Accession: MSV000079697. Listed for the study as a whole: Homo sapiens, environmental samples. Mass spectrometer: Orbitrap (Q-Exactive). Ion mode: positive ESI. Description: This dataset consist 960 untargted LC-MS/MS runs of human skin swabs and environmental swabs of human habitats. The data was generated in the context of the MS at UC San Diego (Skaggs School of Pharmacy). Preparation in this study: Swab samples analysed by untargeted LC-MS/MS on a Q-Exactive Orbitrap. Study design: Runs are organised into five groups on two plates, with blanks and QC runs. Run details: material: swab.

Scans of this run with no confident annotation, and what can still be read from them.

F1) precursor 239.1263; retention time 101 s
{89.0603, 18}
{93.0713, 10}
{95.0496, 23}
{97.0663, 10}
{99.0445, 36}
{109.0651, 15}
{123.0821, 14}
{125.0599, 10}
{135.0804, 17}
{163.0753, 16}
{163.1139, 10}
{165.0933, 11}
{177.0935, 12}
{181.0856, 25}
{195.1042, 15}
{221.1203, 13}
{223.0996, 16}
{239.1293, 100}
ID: By mass alone: 125.0599 C7H9O2+, 109.0651 C7H9O+, 99.0445 C5H7O2+, 95.0496 C6H7O+, 89.0603 C4H9O2+. Possible markers: 89.0603 (polyethylene glycol unit).

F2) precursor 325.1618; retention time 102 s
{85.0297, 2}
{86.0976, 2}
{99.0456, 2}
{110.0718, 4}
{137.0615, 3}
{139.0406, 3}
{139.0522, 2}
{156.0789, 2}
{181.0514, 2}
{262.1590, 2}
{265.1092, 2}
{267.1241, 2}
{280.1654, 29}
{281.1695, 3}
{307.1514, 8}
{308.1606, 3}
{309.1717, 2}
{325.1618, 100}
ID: C15H26NaO6+; most likely C15H26O6 as [M+Na]+. No structure assigned. This scan alone may not settle the call. (p = 0.75).
Peaks:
- 307.1514 = C15H24NaO5+
- 325.1618 = precursor

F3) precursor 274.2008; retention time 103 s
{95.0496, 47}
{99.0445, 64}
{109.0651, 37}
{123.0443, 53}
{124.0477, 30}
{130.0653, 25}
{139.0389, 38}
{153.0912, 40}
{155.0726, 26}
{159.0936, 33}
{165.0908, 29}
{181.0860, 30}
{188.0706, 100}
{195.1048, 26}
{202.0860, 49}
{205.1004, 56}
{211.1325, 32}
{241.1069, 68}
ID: Ion formula probably C14H28NO4+. This scan alone may not settle the call. Much of the strong signal is not assigned to this ion.

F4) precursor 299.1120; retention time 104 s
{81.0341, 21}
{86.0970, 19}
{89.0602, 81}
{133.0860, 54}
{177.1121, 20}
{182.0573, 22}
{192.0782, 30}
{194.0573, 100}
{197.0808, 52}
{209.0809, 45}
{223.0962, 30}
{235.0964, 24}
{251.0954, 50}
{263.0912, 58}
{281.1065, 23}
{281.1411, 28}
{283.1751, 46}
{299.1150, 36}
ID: Mass differences fit 2 H2O to 263.0912, CH2O2 + H2O to 235.0964. By mass alone: 133.0860 C6H13O3+, 89.0602 C4H9O2+, 86.0970 C5H12N+, 81.0341 C5H5O+. Possible markers: 133.0860 (polyethylene glycol unit), 89.0602 (polyethylene glycol unit), 86.0970 (leucine or isoleucine immonium).

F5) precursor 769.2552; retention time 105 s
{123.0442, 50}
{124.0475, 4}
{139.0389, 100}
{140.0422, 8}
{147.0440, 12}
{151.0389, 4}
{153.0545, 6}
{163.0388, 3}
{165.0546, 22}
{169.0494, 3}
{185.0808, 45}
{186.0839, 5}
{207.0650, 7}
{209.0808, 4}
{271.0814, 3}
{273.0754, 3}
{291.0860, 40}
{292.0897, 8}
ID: Ion formula probably C35H45O19+. (p = 0.67).
Peaks:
- 123.0442 = C7H7O2+
- 139.0389 = C7H7O3+
- 147.0440 = C9H7O2+
- 151.0389 = C8H7O3+
- 153.0545 = C8H9O3+
- 165.0546 = C9H9O3+
- 185.0808 = C9H13O4+
- 207.0650 = C11H11O4+
- 291.0860 = C15H15O6+

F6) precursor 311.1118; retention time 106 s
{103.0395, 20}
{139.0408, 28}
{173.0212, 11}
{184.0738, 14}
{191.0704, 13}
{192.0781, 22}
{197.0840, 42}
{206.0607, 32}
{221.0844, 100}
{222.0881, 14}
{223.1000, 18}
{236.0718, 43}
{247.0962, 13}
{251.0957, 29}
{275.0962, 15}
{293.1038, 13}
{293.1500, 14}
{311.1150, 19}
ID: Ion formula probably C15H19O7+. This scan alone may not settle the call. Much of the strong signal is not assigned to this ion.

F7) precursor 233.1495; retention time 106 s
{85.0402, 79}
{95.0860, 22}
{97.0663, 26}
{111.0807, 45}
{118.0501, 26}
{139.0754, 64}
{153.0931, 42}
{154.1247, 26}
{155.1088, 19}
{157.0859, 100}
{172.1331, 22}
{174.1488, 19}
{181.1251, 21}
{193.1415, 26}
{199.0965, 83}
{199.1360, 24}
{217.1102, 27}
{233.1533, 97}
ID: Candidate ion formulas, none certain: C10H21N2O4+ (score 0.15, explains 53%). By mass alone: 174.1488 C9H20NO2+, 157.0859 C8H13O3+, 118.0501 C4H8NO3+, 111.0807 C7H11O+, 95.0860 C7H11+, 85.0402 C3H5N2O+.

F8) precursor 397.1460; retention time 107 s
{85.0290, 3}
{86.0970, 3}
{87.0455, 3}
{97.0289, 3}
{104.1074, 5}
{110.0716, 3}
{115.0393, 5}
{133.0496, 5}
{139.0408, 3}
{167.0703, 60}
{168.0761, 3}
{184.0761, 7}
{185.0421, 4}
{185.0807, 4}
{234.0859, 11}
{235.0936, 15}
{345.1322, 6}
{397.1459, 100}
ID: C17H26NaO9+; most likely C17H26O9 as [M+Na]+. No structure assigned. (p = 0.75).
Peaks:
- 85.0290 = C4H5O2+
- 97.0289 = C5H5O2+
- 115.0393 = C5H7O3+
- 133.0496 = C5H9O4+
- 167.0703 = C9H11O3+
- 185.0421 = C6H10NaO5+
- 185.0807 = C9H13O4+
- 234.0859 = C11H15NaO4+•
- 235.0936 = C11H16NaO4+
- 397.1459 = precursor
Ranked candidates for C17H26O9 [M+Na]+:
- Dihydrosyringin, COc1cc(CCCO)cc(OC)c1OC1OC(CO)C(O)C(O)C1O: 25%
- not listed: 75%
